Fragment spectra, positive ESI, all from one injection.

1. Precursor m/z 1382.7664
strong (>30%): 1382.765 [C65H104N15O18+ (precursor)] 250.153
medium (5-30%): 278.151 [C14H20N3O3+] 448.227 251.155 529.288 252.108 279.150 [C18H19N2O+] 572.847 658.359 692.376 195.156 101.078 508.260 862.491 1378.122 933.511 129.103 786.439 227.182 478.301 519.262
weak (<5%): 1290.215 749.448 1143.693 584.826 1289.234 1166.683
Assignment: Tentative composition C65H104N15O18+. Retention 4.6 min.

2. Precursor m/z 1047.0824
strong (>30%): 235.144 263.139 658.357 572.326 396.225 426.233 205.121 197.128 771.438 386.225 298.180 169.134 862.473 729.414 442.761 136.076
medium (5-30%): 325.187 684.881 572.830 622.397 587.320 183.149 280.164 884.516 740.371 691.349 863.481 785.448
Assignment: By mass alone: 169.134 C9H17N2O+, 136.076 C8H10NO+. Retention 4.6 min.

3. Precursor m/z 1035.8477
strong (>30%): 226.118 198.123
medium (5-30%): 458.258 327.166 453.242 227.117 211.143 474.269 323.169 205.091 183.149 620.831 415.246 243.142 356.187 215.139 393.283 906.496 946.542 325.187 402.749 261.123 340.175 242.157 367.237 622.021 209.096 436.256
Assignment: No annotation. Retention 5.0 min.

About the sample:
Organism or sample type: Homo sapiens
Acquired on: maXis
Extract: methanol-water (4:1)
Material: breast milk
Method: positive ESI, C18 RP-UPLC, maXis Impact, 5 uL injection
Clinical group: healthy
Repository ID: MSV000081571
